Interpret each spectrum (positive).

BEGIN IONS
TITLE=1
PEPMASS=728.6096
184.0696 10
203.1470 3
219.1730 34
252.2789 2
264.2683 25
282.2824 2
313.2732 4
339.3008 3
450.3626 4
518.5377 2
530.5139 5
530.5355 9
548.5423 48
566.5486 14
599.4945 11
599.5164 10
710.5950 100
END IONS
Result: Precursor loses H2O to 710.5950, C6H12O6 to 548.5423. Observed at 340 s.

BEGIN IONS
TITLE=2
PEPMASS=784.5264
184.0739 3
203.1445 3
219.1746 100 C15H23O+
599.4999 12
643.4730 3
741.4526 3
784.5256 99 C48H70N3O6+ precursor
END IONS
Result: Ion C48H70N3O6+, likely [M+H]+ of C48H69N3O6; structure open. Confidence 0.73. Observed at 340 s.
Candidates for C48H69N3O6 [M+H]+, with the chance of each: Irganox 3114, CC(C)(C)c1cc(Cn2c(=O)n(Cc3cc(C(C)(C)C)c(O)c(C(C)(C)C)c3)c(=O)n(Cc3cc(C(C)(C)C)c(O)c(C(C)(C)C)c3)c2=O)cc(C(C)(C)C)c1O (30%) | none of these (70%)

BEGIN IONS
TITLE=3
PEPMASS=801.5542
203.1420 3
219.1739 100 C15H23O+
728.4673 3
784.5259 23 C48H70N3O6+ (loss of NH3)
801.5529 96 C48H73N4O6+ precursor
END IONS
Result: [M+NH4]+ of C48H69N3O6; best candidate, uncertain: Irganox 3114, CC(C)(C)c1cc(Cn2c(=O)n(Cc3cc(C(C)(C)C)c(O)c(C(C)(C)C)c3)c(=O)n(Cc3cc(C(C)(C)C)c(O)c(C(C)(C)C)c3)c2=O)cc(C(C)(C)C)c1O. Class: Benzene and substituted derivatives. Confidence 0.65. Observed at 346 s.
Candidates for C48H69N3O6 [M+NH4]+, with the chance of each: Irganox 3114, CC(C)(C)c1cc(Cn2c(=O)n(Cc3cc(C(C)(C)C)c(O)c(C(C)(C)C)c3)c(=O)n(Cc3cc(C(C)(C)C)c(O)c(C(C)(C)C)c3)c2=O)cc(C(C)(C)C)c1O (65%) | none of these (35%)

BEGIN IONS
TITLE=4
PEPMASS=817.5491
179.1047 3 C9H13N3O+•
184.0723 3
219.1736 20 C15H23O+
235.1680 2 C15H23O2+
364.1815 1
470.2191 1
526.2841 2 C33H38N2O4+•
628.5411 11
632.3383 4
688.3950 4 C40H54N3O7+ (loss of C8H19N)
737.6138 3
744.4516 6
744.4833 3 C46H66NO7+ (loss of C2H7N3)
758.5663 2
759.5599 10
800.5195 2 C48H70N3O7+ (loss of NH3)
800.5516 2
817.5488 100 C48H73N4O7+ precursor
END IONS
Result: Composition C48H73N4O7+; not identified further. A better scan would help confirm this. Confidence 0.90. Observed at 349 s.
Candidates for C48H69N3O7 [M+NH4]+, with the chance of each: CC(C)(C)c1cc(Cn2c(=O)n(Cc3cc(C(C)(C)C)c(O)c(C(C)(C)C)c3)c(=O)n(Cc3cc(C(C)(C)C)c(O)c(C(C)(C)CO)c3)c2=O)cc(C(C)(C)C)c1O (in silico) (7%) | CC(C)(C)c1cc(Cn2c(=O)n(Cc3cc(C(C)(C)C)c(O)c(C(C)(C)C)c3)c(=O)n(Cc3cc(C(C)(C)C)c(O)c(C(C)(C)C)c3O)c2=O)cc(C(C)(C)C)c1O (in silico) (5%) | none of these (88%)

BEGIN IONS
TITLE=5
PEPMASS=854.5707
184.0730 13 C5H15NO4P+
577.5193 10 C37H69O4+
837.5508 1 C43H82O13P+ (loss of NH3)
851.8429 1
854.5701 100 C43H85NO13P+ precursor
END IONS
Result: Tentative composition C43H85NO13P+. Confidence 0.59. Observed at 341 s.

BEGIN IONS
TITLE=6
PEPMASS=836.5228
651.5321 14 C43H71O4+ (loss of C6H4NO4P)
695.5010 70 C47H67O4+ (loss of C2H8NO4P)
836.5251 100 C49H75NO8P+ precursor
END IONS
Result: Tentative composition C49H75NO8P+. Class: Glycerophospholipids. Confidence 0.58. Observed at 343 s.

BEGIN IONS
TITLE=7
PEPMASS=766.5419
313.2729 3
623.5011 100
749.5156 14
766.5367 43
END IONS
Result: Tentative composition C43H77NO8P+. Confidence 0.65. Observed at 343 s.

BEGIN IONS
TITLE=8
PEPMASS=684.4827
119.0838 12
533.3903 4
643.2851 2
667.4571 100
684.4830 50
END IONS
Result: Precursor loses NH3 to 667.4571. Observed at 345 s.

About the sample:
Run type: pooled QC
Study: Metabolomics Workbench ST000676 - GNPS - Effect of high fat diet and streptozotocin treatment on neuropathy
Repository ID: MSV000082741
